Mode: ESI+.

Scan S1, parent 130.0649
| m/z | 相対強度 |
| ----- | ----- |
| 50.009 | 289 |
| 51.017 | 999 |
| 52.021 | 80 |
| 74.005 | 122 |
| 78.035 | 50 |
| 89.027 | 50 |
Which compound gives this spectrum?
Ion formula probably C9H8N+. Much of the strong signal is not assigned to this ion. Elutes at 84 s.

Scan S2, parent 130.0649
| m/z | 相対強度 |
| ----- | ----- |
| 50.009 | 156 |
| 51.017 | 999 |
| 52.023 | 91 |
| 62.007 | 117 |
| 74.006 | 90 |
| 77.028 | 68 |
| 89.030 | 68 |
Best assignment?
Ion formula probably C9H8N+. Much of the strong signal is not assigned to this ion. Elutes at 85 s.

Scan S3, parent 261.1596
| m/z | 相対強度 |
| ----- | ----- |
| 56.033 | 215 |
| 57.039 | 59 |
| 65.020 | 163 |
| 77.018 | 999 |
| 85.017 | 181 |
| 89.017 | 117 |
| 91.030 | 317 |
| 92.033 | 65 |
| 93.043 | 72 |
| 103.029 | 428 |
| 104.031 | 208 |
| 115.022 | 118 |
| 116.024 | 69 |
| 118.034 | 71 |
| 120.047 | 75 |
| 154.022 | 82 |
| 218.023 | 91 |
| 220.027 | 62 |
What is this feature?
Ion formula probably C15H21N2O2+. This scan alone may not settle the call. Much of the strong signal is not assigned to this ion. Elutes at 88 s.

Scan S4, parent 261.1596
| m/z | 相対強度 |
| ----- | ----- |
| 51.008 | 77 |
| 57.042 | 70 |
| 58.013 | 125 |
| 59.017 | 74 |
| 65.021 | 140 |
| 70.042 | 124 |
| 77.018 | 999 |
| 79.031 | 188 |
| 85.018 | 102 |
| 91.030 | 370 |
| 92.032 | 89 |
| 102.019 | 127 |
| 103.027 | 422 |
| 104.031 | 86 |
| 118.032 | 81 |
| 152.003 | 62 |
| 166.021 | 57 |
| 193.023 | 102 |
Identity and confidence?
Ion formula probably C15H21N2O2+. This scan alone may not settle the call. Much of the strong signal is not assigned to this ion. Elutes at 88 s.

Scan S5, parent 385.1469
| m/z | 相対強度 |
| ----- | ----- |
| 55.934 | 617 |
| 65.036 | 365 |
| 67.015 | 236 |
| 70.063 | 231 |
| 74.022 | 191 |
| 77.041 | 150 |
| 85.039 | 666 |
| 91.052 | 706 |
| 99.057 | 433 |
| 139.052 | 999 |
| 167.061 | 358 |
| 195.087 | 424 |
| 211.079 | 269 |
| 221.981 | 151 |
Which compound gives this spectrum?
By mass alone: 85.039 C3H5N2O+, 74.022 C2H4NO2+. Elutes at 90 s.

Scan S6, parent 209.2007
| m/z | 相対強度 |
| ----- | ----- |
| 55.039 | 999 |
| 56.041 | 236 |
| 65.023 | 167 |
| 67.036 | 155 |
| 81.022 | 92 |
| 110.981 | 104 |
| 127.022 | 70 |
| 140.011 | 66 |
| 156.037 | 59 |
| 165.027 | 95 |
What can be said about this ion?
Ion formula probably C13H25N2+. This scan alone may not settle the call. Much of the strong signal is not assigned to this ion. Elutes at 90 s.

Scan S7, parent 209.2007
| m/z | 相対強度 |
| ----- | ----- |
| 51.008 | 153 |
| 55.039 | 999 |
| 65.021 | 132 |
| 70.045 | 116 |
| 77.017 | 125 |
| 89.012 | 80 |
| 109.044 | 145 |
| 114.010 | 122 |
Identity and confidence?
Composition C13H25N2+; not identified further. This scan alone may not settle the call. Much of the strong signal is not assigned to this ion. Elutes at 91 s.

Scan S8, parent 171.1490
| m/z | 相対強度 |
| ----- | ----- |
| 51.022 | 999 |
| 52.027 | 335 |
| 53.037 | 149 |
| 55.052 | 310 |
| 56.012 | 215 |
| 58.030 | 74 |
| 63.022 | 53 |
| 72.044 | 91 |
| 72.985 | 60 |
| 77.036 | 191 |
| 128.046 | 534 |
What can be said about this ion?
Composition C9H19N2O+; not identified further. This scan alone may not settle the call. Much of the strong signal is not assigned to this ion. Elutes at 93 s.

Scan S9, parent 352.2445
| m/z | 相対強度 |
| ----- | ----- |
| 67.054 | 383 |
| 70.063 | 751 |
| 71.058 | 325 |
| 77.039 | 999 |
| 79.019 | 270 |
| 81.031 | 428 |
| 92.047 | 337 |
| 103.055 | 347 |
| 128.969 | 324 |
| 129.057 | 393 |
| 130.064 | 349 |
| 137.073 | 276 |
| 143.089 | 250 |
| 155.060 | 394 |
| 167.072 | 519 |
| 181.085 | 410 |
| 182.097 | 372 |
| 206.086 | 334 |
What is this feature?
By mass alone: 77.039 C6H5+, 67.054 C5H7+. Elutes at 94 s.

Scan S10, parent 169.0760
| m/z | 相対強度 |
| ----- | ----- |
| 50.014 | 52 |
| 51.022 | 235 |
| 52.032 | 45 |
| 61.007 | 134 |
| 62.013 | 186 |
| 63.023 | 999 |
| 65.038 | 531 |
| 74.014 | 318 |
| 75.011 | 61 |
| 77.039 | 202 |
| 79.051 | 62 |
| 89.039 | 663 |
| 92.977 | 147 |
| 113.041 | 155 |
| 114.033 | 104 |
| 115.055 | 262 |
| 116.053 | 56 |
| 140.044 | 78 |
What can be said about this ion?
Tentatively Norharman, c1ccc2c(c1)[nH]c1cnccc12 (C11H8N2, [M+H]+). Elutes at 97 s.
Peaks:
115.055 C9H7+ (loss of C2H2N2)
89.039 C7H5+ (loss of C4H4N2)
77.039 C6H5+ (loss of C5H4N2)
65.038 C5H5+ (loss of C6H4N2)
63.023 C5H3+ (loss of C6H6N2)
51.022 C4H3+ (loss of C7H6N2)
Chance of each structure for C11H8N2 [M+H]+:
Norharman, c1ccc2c(c1)[nH]c1cnccc12: 0.51
C1=Cc2c[nH]c3cccc(c23)C=N1: 0.04
something else: 0.45

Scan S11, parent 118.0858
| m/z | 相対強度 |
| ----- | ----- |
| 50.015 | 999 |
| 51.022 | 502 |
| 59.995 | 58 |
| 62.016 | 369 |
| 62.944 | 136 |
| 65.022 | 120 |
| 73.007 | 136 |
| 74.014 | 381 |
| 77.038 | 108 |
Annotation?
Ion formula probably C5H12NO2+. Elutes at 97 s.
Peaks:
51.022 C4H3+ (loss of CH9NO2)

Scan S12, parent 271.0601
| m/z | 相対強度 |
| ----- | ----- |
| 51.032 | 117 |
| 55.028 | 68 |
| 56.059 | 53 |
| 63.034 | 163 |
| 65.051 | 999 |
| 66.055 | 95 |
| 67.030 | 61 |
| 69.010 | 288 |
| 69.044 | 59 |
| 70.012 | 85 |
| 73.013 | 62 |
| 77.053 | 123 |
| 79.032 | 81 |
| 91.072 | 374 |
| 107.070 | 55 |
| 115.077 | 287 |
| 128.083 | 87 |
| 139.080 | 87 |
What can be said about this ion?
Composition C15H11O5+; not identified further. This scan alone may not settle the call. Much of the strong signal is not assigned to this ion. Elutes at 98 s.

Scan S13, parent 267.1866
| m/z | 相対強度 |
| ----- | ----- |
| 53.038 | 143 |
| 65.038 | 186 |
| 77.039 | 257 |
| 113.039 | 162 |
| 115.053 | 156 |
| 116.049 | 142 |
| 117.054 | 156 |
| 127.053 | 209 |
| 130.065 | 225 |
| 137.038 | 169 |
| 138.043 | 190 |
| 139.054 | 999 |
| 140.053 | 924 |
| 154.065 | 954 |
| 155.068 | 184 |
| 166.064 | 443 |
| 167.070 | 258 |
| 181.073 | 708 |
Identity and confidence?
Reads as calcium adduct ion (CaC14H29NO+). Elutes at 100 s.

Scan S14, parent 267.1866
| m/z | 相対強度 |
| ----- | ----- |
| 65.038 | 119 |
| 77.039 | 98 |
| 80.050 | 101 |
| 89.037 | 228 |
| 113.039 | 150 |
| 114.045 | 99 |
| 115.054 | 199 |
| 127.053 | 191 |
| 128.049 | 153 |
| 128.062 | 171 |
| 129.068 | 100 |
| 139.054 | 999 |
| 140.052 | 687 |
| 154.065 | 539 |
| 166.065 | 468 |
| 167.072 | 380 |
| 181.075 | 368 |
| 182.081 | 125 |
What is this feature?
Reads as calcium adduct ion (CaC14H29NO+). Elutes at 102 s.

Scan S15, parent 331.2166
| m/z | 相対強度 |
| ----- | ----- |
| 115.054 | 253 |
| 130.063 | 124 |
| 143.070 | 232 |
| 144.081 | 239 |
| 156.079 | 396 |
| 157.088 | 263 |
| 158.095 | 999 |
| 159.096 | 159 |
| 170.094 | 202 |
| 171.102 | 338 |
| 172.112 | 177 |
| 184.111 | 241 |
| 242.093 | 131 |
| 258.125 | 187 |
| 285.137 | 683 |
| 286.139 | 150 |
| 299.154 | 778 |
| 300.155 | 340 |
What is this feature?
Tentatively CN1C(=CC2=[N+](C)c3ccccc3C2(C)C)C(C)(C)c2ccccc21 (C23H27N2, [M]+). Elutes at 102 s.
Peaks:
258.125 C19H16N+ (loss of C4H11N)
184.111 C13H14N+ (loss of C10H13N)
172.112 C12H14N+ (loss of C11H13N)
158.095 C11H12N+ (loss of C12H15N)
156.079 C11H10N+ (loss of C12H17N)
144.081 C10H10N+ (loss of C13H17N)
130.063 C9H8N+
115.054 C9H7+
Chance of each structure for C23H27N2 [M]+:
CN1C(=CC2=[N+](C)c3ccccc3C2(C)C)C(C)(C)c2ccccc21: 0.60
something else: 0.40

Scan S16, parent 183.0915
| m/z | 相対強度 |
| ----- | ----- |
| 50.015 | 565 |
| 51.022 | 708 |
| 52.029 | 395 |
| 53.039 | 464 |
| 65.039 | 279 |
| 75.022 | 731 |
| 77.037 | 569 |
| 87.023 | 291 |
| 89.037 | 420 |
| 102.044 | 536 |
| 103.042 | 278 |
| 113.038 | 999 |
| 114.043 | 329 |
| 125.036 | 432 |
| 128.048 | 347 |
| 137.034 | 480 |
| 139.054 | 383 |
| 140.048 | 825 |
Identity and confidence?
Composition C12H11N2+; not identified further. This scan alone may not settle the call. Elutes at 103 s.
Peaks:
140.048 C10H6N+ (loss of C2H5N)
139.054 C11H7+ (loss of CH4N2)
128.048 C9H6N+ (loss of C3H5N)
113.038 C9H5+ (loss of C3H6N2)
89.037 C7H5+ (loss of C5H6N2)
77.037 C6H5+ (loss of C6H6N2)
65.039 C5H5+ (loss of C7H6N2)
53.039 C4H5+ (loss of C8H6N2)
51.022 C4H3+ (loss of C8H8N2)

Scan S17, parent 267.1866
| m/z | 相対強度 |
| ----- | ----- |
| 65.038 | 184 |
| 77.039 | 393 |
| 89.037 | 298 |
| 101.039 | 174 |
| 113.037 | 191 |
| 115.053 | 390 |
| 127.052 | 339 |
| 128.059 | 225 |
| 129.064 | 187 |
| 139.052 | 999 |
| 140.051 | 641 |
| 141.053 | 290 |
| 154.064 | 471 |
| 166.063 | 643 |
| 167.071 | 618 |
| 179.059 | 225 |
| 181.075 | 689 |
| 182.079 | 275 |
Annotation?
Reads as calcium adduct ion (CaC14H29NO+). Elutes at 104 s.

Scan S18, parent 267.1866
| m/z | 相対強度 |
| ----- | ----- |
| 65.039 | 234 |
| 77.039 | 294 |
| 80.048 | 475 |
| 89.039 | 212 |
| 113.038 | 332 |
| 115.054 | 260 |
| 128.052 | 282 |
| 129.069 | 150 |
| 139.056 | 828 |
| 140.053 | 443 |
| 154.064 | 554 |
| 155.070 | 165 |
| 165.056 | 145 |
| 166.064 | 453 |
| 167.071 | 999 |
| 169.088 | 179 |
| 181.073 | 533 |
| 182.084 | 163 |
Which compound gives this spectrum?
Reads as calcium adduct ion (CaC14H29NO+). Elutes at 104 s.

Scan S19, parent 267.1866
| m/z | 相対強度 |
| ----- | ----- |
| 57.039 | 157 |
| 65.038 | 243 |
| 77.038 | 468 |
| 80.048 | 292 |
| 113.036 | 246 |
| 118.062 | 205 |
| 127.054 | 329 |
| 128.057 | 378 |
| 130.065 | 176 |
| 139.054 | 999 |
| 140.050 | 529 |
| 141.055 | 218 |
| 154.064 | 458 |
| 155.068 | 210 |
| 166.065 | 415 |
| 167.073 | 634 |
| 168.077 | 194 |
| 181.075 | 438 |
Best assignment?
Reads as calcium adduct ion (CaC14H29NO+). Elutes at 105 s.

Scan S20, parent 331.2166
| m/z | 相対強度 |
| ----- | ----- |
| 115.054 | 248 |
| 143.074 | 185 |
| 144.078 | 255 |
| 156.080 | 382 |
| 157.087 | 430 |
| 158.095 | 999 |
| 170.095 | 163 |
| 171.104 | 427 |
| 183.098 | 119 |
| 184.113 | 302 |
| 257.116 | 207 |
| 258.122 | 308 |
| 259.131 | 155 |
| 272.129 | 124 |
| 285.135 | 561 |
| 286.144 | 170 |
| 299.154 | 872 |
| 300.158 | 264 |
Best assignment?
Tentatively CN1C(=CC2=[N+](C)c3ccccc3C2(C)C)C(C)(C)c2ccccc21 (C23H27N2, [M]+). Elutes at 105 s.
Peaks:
184.113 C13H14N+ (loss of C10H13N)
170.095 C12H12N+ (loss of C11H15N)
158.095 C11H12N+ (loss of C12H15N)
156.080 C11H10N+ (loss of C12H17N)
115.054 C9H7+
Chance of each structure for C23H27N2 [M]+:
CN1C(=CC2=[N+](C)c3ccccc3C2(C)C)C(C)(C)c2ccccc21: 0.59
something else: 0.41

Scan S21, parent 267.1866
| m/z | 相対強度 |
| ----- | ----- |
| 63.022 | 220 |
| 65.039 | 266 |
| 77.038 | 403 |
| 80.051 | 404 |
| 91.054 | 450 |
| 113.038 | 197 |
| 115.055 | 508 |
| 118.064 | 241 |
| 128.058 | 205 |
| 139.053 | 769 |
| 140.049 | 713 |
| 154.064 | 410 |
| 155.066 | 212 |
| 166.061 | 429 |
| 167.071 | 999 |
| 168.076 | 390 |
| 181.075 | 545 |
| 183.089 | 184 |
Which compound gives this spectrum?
Reads as calcium adduct ion (CaC14H29NO+). Elutes at 106 s.

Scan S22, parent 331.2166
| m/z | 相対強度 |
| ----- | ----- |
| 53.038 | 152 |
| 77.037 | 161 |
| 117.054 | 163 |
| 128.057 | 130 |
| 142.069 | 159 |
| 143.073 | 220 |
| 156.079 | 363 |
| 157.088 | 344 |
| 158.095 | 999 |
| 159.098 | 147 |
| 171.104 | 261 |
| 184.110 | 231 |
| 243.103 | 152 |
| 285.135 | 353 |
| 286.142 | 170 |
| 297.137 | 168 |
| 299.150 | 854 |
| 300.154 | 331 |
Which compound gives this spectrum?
Tentatively CN1C(=CC2=[N+](C)c3ccccc3C2(C)C)C(C)(C)c2ccccc21 (C23H27N2, [M]+). Much of the strong signal is not assigned to this ion. Elutes at 106 s.

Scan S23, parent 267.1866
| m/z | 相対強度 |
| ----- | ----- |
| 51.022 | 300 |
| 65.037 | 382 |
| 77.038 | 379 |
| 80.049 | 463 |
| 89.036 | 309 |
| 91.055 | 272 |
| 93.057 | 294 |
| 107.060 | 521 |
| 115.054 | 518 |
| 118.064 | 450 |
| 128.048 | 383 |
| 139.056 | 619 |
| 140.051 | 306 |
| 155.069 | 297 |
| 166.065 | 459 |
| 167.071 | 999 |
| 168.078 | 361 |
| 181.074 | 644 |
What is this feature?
Composition C18H23N2+; not identified further. This scan alone may not settle the call. Elutes at 106 s.
Peaks:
181.074 C12H9N2+ (loss of C6H14)
166.065 C12H8N+ (loss of C6H15N)
128.048 C9H6N+ (loss of C9H17N)
118.064 C8H8N+ (loss of C10H15N)
115.054 C9H7+ (loss of C9H16N2)
107.060 C6H7N2+ (loss of C12H16)
91.055 C7H7+ (loss of C11H16N2)
80.049 C5H6N+ (loss of C13H17N)
77.038 C6H5+ (loss of C12H18N2)
65.037 C5H5+
51.022 C4H3+

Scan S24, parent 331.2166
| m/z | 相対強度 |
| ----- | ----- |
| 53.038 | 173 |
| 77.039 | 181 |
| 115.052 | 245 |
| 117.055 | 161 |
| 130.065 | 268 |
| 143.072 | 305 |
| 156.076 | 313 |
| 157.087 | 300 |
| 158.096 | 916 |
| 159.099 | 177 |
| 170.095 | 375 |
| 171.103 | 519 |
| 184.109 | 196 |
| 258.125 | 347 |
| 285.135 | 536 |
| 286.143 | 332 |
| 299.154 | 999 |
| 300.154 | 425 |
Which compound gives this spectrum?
Ion formula probably C23H27N2+. Elutes at 106 s.
Peaks:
258.125 C19H16N+ (loss of C4H11N)
170.095 C12H12N+ (loss of C11H15N)
158.096 C11H12N+ (loss of C12H15N)
130.065 C9H8N+
77.039 C6H5+
53.038 C4H5+

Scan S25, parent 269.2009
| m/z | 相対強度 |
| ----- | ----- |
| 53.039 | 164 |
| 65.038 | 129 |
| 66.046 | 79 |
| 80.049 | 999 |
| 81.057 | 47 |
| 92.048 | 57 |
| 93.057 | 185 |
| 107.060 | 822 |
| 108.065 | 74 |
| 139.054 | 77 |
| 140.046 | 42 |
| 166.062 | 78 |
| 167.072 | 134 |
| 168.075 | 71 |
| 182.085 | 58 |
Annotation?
[M+H]+ of C18H24N2, probably 6PPD, CC(C)CC(C)Nc1ccc(Nc2ccccc2)cc1. Elutes at 107 s.
Peaks:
139.054 C11H7+ (loss of C7H18N2)
107.060 C6H7N2+ (loss of C12H18)
92.048 C6H6N+ (loss of C12H19N)
80.049 C5H6N+ (loss of C13H19N)
65.038 C5H5+
53.039 C4H5+
Chance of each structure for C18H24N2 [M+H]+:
6PPD, CC(C)CC(C)Nc1ccc(Nc2ccccc2)cc1: 0.88
4-N-hexan-2-yl-1-N-phenylbenzene-1,4-diamine, CCCCC(C)Nc1ccc(Nc2ccccc2)cc1: 0.04
something else: 0.08

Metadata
Organism: Antarctic bacteria
Instrument: Agilent QTOF
Preparation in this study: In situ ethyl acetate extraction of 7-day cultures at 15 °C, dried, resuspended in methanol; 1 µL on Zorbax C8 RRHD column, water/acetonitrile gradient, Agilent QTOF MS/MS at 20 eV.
Medium: IMA
Dataset: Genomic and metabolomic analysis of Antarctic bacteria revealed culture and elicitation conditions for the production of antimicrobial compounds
Tags: Metabolome, Antarctic, Bacteria
